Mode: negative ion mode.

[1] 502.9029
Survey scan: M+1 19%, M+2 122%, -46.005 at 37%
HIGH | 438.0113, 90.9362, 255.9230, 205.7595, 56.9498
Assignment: Reads as inorganic or metal-containing ion. (p = 0.65). Eluted at 14.3 min. Energy setting: 30.

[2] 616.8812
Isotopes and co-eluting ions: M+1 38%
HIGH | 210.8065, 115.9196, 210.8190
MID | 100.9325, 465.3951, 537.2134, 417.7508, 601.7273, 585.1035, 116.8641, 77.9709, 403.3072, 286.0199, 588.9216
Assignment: Reads as inorganic or metal-containing ion. (p = 0.65). Eluted at 14.4 min. Energy setting: 30.

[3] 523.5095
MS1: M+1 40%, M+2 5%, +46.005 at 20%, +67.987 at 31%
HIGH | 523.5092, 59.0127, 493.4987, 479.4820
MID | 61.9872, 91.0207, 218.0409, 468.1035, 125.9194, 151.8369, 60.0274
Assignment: The ion is C34H67O3-. Eluted at 14.4 min. Energy setting: 30.

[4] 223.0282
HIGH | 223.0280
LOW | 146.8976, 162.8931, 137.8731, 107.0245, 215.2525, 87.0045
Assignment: Reads as inorganic or metal-containing ion. This scan alone may not settle the call. (p = 0.78). Eluted at 14.3 min. Energy setting: 30.

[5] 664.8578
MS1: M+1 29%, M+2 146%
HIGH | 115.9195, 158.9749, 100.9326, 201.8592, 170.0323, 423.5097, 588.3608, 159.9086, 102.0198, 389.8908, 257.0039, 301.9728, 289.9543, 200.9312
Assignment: Reads as inorganic or metal-containing ion. (p = 0.65). Eluted at 14.1 min. Energy setting: 30.

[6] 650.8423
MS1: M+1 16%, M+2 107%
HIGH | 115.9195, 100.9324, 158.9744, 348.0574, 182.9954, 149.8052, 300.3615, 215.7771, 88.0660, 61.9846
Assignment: Reads as inorganic or metal-containing ion. (p = 0.65). Eluted at 14.1 min. Energy setting: 30.

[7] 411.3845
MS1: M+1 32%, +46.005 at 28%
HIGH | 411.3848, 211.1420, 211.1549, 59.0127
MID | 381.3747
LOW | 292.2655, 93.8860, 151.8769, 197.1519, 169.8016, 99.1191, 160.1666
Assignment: Best ion formula, uncertain: C26H51O3-. This scan alone may not settle the call. Eluted at 14.2 min. Energy setting: 30.

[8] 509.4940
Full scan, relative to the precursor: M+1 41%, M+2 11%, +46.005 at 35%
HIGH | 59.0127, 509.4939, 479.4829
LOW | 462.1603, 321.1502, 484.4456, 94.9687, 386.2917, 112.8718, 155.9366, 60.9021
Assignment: Best ion formula, uncertain: C33H65O3-. This scan alone may not settle the call. Eluted at 14.3 min. Energy setting: 30.

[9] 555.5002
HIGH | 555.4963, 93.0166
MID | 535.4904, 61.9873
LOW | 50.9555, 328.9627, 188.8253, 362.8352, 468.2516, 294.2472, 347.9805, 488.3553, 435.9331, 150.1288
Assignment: Best ion formula, uncertain: C34H67O5-. This ion alone may not settle the call. The spectrum may be mixed. Eluted at 14.3 min. Energy setting: 30.

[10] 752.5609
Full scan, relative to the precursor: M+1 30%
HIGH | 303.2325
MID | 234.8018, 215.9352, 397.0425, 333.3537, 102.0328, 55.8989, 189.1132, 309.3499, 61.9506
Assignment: Best ion formula, uncertain: C43H79NO7P-. Eluted at 14.2 min. Energy setting: 30.
Assigned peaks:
303.2325 C20H31O2-
189.1132 C9H17O4-

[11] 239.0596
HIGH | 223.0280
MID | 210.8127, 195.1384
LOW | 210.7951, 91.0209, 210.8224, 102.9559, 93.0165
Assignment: Tentative formulas, best first: C8H15O6S-, score 0.16. Eluted at 14.4 min. Energy setting: 30.

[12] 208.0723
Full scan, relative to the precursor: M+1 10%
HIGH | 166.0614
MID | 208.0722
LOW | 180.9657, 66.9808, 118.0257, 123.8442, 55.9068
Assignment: Precursor loses C2H2O to 166.0614. Tentative formulas, best first: C9H10N3O3-, score 0.22. Eluted at 14.3 min. Energy setting: 30.

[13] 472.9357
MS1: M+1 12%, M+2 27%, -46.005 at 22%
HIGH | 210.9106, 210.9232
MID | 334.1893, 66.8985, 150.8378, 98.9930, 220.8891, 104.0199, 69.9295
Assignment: Reads as inorganic or metal-containing ion. (p = 0.65). Eluted at 14.3 min. Energy setting: 30.

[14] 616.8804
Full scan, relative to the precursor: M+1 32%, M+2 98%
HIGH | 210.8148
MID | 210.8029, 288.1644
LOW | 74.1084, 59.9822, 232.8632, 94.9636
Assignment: Reads as inorganic or metal-containing ion. (p = 0.65). Eluted at 14.2 min. Energy setting: 30.

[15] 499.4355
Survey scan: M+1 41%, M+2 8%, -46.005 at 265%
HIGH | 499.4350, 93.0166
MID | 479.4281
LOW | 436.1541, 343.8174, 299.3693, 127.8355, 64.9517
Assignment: Best ion formula, uncertain: C30H59O5-. This ion alone may not settle the call. Eluted at 14.2 min. Energy setting: 30.

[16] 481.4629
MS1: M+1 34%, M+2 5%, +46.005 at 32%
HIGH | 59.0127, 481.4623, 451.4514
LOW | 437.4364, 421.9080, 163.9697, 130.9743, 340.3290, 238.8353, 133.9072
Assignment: The ion is C31H61O3-. Eluted at 14.1 min. Energy setting: 30.

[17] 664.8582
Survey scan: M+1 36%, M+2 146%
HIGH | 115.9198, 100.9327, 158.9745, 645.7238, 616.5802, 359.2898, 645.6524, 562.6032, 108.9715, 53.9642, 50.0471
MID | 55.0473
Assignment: Reads as inorganic or metal-containing ion. (p = 0.65). Eluted at 14.3 min. Energy setting: 30.

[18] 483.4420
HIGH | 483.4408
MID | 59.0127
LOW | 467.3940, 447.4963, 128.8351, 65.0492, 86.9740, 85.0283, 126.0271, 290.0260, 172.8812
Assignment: Best ion formula, uncertain: C30H59O4-. The spectrum may be mixed. Eluted at 14.4 min. Energy setting: 30.

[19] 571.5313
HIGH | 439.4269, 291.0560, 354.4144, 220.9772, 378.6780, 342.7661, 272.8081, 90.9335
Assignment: Reads as inorganic or metal-containing ion. (p = 0.65) The spectrum may be mixed. Eluted at 14.2 min. Energy setting: 30.

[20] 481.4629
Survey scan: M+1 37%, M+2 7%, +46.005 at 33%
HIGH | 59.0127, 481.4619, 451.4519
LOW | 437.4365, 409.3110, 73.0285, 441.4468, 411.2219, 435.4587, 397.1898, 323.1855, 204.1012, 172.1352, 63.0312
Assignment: The ion is C31H61O3-. Eluted at 14.3 min. Energy setting: 30.

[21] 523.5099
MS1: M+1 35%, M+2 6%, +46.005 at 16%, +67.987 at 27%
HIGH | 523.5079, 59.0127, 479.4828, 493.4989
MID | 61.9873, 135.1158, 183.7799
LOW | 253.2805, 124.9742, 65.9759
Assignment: The ion is C34H67O3-. Eluted at 14.2 min. Energy setting: 30.

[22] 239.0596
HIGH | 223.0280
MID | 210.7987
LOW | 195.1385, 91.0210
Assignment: Tentative formulas, best first: C8H15O6S-, score 0.55; C11H12ClN2O2-, score 0.17. Top candidate: [M-H]- of C8H16O6S. Eluted at 14.2 min. Energy setting: 30.

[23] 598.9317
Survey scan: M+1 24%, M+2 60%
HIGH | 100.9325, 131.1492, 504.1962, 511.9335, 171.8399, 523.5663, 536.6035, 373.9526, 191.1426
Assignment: Reads as inorganic or metal-containing ion. (p = 0.65). Eluted at 14.3 min. Energy setting: 30.

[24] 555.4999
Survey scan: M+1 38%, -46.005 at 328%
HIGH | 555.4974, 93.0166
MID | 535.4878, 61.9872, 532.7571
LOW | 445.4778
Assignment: Best ion formula, uncertain: C34H67O5-. This ion alone may not settle the call. Eluted at 14.1 min. Energy setting: 30.

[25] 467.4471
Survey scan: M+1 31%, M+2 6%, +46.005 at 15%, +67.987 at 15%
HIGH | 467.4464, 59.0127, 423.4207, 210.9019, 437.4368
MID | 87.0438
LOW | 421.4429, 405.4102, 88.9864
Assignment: The ion is C30H59O3-. Eluted at 14.2 min. Energy setting: 30.

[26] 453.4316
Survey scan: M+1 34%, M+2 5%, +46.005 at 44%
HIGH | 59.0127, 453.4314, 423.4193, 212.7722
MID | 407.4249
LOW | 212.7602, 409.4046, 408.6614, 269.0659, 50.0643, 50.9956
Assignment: The ion is C29H57O3-. Eluted at 14.4 min. Energy setting: 30.

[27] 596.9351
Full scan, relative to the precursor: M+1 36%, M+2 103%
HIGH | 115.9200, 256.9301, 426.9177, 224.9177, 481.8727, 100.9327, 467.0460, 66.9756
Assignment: Reads as inorganic or metal-containing ion. (p = 0.65). Eluted at 14.3 min. Energy setting: 30.

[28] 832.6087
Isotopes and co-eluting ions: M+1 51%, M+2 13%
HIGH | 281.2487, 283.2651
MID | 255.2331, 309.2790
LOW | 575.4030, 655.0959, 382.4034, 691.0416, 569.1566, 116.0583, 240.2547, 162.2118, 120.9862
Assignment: Likely formula C44H86NO8P ([M+HCOO]-, ion C45H87NO10P-). (p = 0.79). Eluted at 14.3 min. Energy setting: 30.
Assigned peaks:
309.2790 C20H37O2-
281.2487 C18H33O2-
255.2331 C16H31O2-

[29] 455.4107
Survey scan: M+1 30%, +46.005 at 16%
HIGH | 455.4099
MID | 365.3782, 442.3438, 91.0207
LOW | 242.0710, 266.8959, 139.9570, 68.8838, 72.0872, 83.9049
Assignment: Best ion formula, uncertain: C28H55O4-. Eluted at 14.1 min. Energy setting: 30.

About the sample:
Acquired on: Thermo Q Exactive HF-X Orbitrap
Preparation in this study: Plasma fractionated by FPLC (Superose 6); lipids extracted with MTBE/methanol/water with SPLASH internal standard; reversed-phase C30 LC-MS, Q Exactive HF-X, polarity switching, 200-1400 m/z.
Sample: method: reversed phase C30, polarity switching; run type: pooled QC; material: Blood (plasma); chromatography: Reversed phase; Thermo Accucore C30 (150 x 2.1 mm, 2.6 µm); sec fraction: QC Pool
Project: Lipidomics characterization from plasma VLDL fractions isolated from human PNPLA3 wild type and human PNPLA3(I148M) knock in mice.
